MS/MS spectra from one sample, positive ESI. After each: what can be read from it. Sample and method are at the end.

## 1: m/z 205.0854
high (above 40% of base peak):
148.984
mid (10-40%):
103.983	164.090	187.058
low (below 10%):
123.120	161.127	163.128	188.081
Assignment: Tentative composition C12H13O3+. A better scan would help confirm this. Some main peaks are unassigned, so the spectrum may be mixed. Retention time: 1776 s.

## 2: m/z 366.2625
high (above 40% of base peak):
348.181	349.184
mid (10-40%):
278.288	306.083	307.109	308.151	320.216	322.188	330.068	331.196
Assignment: Tentative composition C21H36NO4+. A better scan would help confirm this. Some main peaks are unassigned, so the spectrum may be mixed. Retention time: 1781 s.

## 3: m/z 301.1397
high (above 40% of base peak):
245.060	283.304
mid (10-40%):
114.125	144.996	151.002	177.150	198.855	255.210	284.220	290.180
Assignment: Tentative composition C16H22NaO4+. A better scan would help confirm this. Retention time: 1789 s.

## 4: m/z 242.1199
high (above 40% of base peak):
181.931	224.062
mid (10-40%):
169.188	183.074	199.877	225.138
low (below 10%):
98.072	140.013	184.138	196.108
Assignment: Tentative composition C12H20NO2S+. A better scan would help confirm this. Some main peaks are unassigned, so the spectrum may be mixed. Retention time: 1792 s.

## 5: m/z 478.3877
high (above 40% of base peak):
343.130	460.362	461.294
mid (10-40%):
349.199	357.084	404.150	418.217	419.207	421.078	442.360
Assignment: Tentative composition C29H52NO4+. A better scan would help confirm this. Some main peaks are unassigned, so the spectrum may be mixed. Retention time: 1812 s.

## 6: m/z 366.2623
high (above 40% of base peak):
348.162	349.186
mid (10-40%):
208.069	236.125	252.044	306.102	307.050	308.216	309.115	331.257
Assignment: Tentative composition C21H36NO4+. A better scan would help confirm this. Some main peaks are unassigned, so the spectrum may be mixed. Retention time: 1814 s.

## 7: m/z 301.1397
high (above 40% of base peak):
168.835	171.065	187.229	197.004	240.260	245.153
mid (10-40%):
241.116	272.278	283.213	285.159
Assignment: Tentative composition C16H22NaO4+. A better scan would help confirm this. Retention time: 1816 s.

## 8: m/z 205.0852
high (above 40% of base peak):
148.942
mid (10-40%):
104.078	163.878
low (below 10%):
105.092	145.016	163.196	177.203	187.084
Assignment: Tentative composition C12H13O3+. A better scan would help confirm this. Some main peaks are unassigned, so the spectrum may be mixed. Retention time: 1816 s.

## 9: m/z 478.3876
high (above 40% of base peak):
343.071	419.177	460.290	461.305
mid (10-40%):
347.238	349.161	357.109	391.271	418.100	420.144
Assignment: Tentative composition C29H52NO4+. A better scan would help confirm this. Some main peaks are unassigned, so the spectrum may be mixed. Retention time: 1837 s.

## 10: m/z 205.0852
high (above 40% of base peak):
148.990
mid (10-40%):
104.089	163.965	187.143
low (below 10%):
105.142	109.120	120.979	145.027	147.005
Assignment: Tentative composition C12H13O3+. A better scan would help confirm this. Some main peaks are unassigned, so the spectrum may be mixed. Retention time: 1843 s.

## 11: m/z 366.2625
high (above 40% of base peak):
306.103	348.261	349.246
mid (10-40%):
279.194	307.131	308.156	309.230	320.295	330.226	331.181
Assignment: Tentative composition C21H36NO4+. A better scan would help confirm this. Some main peaks are unassigned, so the spectrum may be mixed. Retention time: 1855 s.

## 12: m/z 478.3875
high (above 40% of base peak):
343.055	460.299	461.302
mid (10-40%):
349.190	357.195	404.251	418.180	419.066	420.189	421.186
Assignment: Tentative composition C29H52NO4+. A better scan would help confirm this. Some main peaks are unassigned, so the spectrum may be mixed. Retention time: 1865 s.

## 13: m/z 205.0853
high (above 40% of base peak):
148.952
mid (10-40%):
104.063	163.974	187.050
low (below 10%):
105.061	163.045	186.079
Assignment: Tentative composition C12H13O3+. A better scan would help confirm this. Some main peaks are unassigned, so the spectrum may be mixed. Retention time: 1870 s.

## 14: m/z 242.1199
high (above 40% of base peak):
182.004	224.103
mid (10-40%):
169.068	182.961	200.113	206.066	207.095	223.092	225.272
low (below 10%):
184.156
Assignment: Tentative composition C12H20NO2S+. A better scan would help confirm this. Some main peaks are unassigned, so the spectrum may be mixed. Retention time: 1873 s.

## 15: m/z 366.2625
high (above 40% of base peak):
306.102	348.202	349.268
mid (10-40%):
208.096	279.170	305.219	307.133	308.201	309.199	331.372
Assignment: Tentative composition C21H36NO4+. A better scan would help confirm this. Some main peaks are unassigned, so the spectrum may be mixed. Retention time: 1882 s.

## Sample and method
MS platform: LTQ Velos ETD
Run type: blank
Method: LC-MS/MS lipidomics positive mode
Study: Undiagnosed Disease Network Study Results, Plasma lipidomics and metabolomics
